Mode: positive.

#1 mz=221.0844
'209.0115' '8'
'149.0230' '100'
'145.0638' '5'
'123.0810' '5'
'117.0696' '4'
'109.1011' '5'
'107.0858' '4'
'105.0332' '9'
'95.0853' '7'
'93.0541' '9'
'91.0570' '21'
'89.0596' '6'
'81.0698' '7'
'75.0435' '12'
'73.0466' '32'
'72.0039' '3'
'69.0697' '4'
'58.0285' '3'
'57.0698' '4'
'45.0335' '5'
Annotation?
Low-mass fragments fit 109.1011 C8H13+, 95.0853 C7H11+, 93.0541 C3H9O3+, 89.0596 C4H9O2+, 81.0698 C6H9+, 75.0435 C3H7O2+, 45.0335 C2H5O+. Eluted at 761 s.

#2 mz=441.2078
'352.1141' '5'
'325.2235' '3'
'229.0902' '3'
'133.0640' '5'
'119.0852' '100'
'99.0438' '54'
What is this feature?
Low-mass fragments fit 119.0852 C9H11+, 99.0438 C5H7O2+. Eluted at 757 s.

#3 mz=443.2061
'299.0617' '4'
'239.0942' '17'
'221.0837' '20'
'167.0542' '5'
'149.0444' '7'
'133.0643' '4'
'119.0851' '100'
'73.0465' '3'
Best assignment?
Tentative composition C25H31O7+. This ion alone may not settle the call. Eluted at 762 s.
Peak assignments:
119.0851: C9H11+
149.0444: C5H9O5+
167.0542: C5H11O6+

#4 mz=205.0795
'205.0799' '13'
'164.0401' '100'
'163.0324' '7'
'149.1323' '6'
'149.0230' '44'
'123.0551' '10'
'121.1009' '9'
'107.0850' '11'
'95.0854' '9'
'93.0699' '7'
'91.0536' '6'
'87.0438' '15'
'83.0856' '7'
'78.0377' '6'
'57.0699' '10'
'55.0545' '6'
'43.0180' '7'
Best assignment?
C11H13N2S+; most likely C11H12N2S as [M+H]+. No structure assigned. Eluted at 764 s.
Peak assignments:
55.0545: C4H7+ loss of C7H6N2S
57.0699: C4H9+ loss of C7H4N2S
78.0377: C2H8NS+ loss of C9H5N
91.0536: C7H7+ loss of C4H6N2S
93.0699: C7H9+ loss of C4H4N2S
95.0854: C7H11+ loss of C4H2N2S
107.0850: C8H11+ loss of C3H2N2S
163.0324: C8H7N2S+ loss of C3H6
164.0401: C8H8N2S+•
205.0799: C11H13N2S+ (precursor)

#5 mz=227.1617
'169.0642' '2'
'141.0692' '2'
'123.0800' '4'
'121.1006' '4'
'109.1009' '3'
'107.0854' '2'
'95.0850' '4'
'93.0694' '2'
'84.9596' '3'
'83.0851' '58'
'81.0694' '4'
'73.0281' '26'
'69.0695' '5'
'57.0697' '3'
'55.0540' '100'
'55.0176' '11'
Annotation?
Tentative formulas, best first: C11H24NaO3+ (score 0.11, explains 86%). Eluted at 753 s.

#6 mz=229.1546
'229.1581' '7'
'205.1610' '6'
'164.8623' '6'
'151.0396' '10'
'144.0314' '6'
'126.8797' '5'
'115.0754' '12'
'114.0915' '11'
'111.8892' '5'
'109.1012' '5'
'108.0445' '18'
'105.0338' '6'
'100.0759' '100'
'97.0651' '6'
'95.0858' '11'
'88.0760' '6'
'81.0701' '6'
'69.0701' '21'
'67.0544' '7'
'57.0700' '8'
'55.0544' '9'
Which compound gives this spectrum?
Tentative composition C11H21N2O3+. Eluted at 767 s.
Peak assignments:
55.0544: C4H7+ loss of C7H14N2O3
57.0700: C4H9+ loss of C7H12N2O3
67.0544: C5H7+ loss of C6H14N2O3
69.0701: C5H9+ loss of C6H12N2O3
81.0701: C6H9+ loss of C5H12N2O3
88.0760: C4H10NO+ loss of C7H11NO2
95.0858: C7H11+ loss of C4H10N2O3
97.0651: C6H9O+ loss of C5H12N2O2
100.0759: C5H10NO+ loss of C6H11NO2
105.0338: C7H5O+ loss of C4H16N2O2
108.0445: C6H6NO+ loss of C5H15NO2
109.1012: C8H13+ loss of C3H8N2O3
114.0915: C6H12NO+ loss of C5H9NO2
115.0754: C6H11O2+ loss of C5H10N2O

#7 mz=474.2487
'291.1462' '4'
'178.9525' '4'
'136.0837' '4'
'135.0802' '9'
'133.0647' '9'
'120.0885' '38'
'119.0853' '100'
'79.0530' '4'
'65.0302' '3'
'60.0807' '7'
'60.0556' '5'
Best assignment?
Low-mass fragments fit 135.0802 C9H11O+, 119.0853 C9H11+, 60.0807 C3H10N+. Eluted at 757 s.

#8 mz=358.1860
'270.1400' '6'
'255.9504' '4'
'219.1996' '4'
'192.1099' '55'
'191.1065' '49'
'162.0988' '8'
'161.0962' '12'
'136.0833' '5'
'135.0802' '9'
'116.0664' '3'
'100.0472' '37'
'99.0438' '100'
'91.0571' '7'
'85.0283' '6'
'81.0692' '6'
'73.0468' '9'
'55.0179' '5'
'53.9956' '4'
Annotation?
Tentative composition C17H28NO7+. Eluted at 751 s.
Peak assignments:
55.0179: C3H3O+
81.0692: C6H9+
85.0283: C4H5O2+
99.0438: C5H7O2+
135.0802: C9H11O+
161.0962: C11H13O+ loss of C6H15NO6
191.1065: C12H15O2+ loss of C5H13NO5

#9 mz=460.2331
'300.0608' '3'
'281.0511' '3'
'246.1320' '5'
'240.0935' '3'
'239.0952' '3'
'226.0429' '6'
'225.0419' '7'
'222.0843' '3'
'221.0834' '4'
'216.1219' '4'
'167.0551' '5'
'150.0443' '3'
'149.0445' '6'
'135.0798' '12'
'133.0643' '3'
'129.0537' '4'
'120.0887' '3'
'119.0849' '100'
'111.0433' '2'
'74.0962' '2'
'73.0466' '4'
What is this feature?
Tentative composition C25H34NO7+. Eluted at 763 s.
Peak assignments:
119.0849: C9H11+
135.0798: C9H11O+
149.0445: C5H9O5+
167.0551: C5H11O6+
216.1219: C10H18NO4+
246.1320: C11H20NO5+

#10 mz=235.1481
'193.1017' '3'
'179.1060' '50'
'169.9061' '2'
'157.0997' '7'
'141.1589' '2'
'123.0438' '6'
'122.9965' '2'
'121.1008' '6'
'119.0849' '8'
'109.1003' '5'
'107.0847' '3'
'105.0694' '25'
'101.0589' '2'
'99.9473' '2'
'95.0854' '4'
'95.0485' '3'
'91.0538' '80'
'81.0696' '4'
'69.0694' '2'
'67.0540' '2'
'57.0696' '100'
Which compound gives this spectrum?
Tentative composition C18H19+. Eluted at 761 s.
Peak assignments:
57.0696: C4H9+ loss of C14H10
91.0538: C7H7+ loss of C11H12
95.0854: C7H11+ loss of C11H8
105.0694: C8H9+ loss of C10H10
109.1003: C8H13+ loss of C10H6
119.0849: C9H11+ loss of C9H8
121.1008: C9H13+ loss of C9H6

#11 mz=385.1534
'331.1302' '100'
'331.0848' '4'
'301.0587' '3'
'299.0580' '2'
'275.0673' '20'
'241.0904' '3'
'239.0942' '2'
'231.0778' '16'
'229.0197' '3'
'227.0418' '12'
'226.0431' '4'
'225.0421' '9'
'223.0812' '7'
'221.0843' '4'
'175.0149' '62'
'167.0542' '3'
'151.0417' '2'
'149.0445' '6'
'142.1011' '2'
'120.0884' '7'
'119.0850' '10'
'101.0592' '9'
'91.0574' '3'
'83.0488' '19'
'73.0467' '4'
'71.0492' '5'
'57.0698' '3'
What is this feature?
Low-mass fragments fit 149.0445 C5H9O5+, 119.0850 C9H11+, 101.0592 C5H9O2+, 83.0488 C5H7O+. Eluted at 761 s.

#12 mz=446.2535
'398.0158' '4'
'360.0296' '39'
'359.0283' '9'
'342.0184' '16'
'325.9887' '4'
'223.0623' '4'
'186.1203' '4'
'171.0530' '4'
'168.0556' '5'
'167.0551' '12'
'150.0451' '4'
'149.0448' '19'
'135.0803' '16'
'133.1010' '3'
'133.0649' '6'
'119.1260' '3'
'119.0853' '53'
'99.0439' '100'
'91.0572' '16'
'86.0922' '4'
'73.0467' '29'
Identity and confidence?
C25H36NO6+; most likely C25H32O6 as [M+NH4]+. No structure assigned. This scan alone may not settle the call. Eluted at 758 s.
Candidates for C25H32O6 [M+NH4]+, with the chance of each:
Cc1ccc(C2OC(C(O)CO)C3OC(c4ccc(C)c(C)c4)OC(C)C3O2)cc1C: 12%
Cc1ccc(C2OC3COC(c4ccc(C(C)C)cc4)OC3C(C(O)CO)O2)cc1C: 8%
Cc1ccc(C2OCC3OC(c4ccc(C(C)C)cc4)OC(C(O)CO)C3O2)cc1C: 5%
not listed: 75%
Peak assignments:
99.0439: C5H7O2+
119.0853: C9H11+
133.0649: C9H9O+
135.0803: C9H11O+
149.0448: C5H9O5+
167.0551: C5H11O6+

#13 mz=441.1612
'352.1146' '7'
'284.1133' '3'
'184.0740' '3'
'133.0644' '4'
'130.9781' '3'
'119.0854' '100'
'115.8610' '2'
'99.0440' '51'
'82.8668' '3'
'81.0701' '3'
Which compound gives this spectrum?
Low-mass fragments fit 119.0854 C9H11+, 99.0440 C5H7O2+. Eluted at 755 s.

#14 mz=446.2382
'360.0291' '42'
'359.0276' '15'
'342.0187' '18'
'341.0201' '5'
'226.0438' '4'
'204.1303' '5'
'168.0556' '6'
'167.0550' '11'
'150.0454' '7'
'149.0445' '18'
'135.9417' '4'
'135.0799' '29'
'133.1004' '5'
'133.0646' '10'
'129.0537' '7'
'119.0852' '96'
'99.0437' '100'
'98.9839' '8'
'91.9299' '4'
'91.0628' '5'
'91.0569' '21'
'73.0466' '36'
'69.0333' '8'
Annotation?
C21H36NO9+; most likely C21H32O9 as [M+NH4]+. No structure assigned. Eluted at 762 s.
Peak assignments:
69.0333: C4H5O+
99.0437: C5H7O2+
119.0852: C9H11+
129.0537: C6H9O3+
133.0646: C9H9O+
133.1004: C10H13+
135.0799: C9H11O+
149.0445: C5H9O5+
167.0550: C5H11O6+

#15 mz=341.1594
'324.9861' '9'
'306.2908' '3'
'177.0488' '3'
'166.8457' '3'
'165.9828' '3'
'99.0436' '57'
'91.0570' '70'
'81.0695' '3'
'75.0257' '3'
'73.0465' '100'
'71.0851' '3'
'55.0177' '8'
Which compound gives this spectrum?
Tentative composition C17H25O7+. This ion alone may not settle the call. Some main peaks are unassigned, so the spectrum may be mixed. Eluted at 758 s.

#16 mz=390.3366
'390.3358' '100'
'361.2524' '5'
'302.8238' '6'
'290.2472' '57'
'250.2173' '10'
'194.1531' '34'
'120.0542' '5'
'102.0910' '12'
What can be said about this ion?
C25H44NO2+; most likely C25H43NO2 as [M+H]+. No structure assigned. Eluted at 750 s.
Peak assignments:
102.0910: C5H12NO+
194.1531: C12H20NO+ loss of C13H24O
290.2472: C19H32NO+ loss of C6H12O
390.3358: C25H44NO2+ (precursor)

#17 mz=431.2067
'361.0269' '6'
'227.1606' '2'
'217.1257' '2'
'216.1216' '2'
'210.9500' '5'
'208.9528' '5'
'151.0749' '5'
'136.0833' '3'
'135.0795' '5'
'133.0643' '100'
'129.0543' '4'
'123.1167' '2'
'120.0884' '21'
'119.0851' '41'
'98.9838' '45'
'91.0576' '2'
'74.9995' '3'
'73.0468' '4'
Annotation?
Tentative composition C24H31O7+. Eluted at 767 s.
Peak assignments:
119.0851: C9H11+
133.0643: C9H9O+
135.0795: C9H11O+
151.0749: C9H11O2+

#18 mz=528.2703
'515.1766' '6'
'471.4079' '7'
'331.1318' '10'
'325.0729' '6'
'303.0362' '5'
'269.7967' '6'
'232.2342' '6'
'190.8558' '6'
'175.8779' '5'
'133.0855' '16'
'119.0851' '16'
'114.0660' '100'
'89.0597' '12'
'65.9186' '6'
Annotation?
Low-mass fragments fit 133.0855 C6H13O3+, 119.0851 C9H11+, 114.0660 C4H8N3O+, 89.0597 C4H9O2+. Often a marker: 133.0855 (polyethylene glycol unit); isomers are possible. Tentative formulas, best first: C28H38N3O7+ (score 0.17, explains 51%). Eluted at 751 s.

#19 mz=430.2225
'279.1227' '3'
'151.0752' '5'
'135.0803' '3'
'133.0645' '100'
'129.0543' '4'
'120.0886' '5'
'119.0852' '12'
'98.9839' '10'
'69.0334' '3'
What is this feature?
C24H32NO6+; most likely C24H28O6 as [M+NH4]+. No structure assigned. This scan alone may not settle the call. Eluted at 755 s.
Peak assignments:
119.0852: C9H11+
129.0543: C6H9O3+
133.0645: C9H9O+
151.0752: C9H11O2+

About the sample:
Species: Homo sapiens
MS platform: Orbitrap Eclipse
Study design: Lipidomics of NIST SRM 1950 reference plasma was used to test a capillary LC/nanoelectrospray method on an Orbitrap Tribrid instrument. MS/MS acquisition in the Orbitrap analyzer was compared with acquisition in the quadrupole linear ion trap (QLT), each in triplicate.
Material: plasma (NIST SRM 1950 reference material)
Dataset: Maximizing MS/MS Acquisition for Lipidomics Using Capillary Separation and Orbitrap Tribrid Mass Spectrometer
Keywords: lipidomics, nanoLC, tribrid instrument
Repository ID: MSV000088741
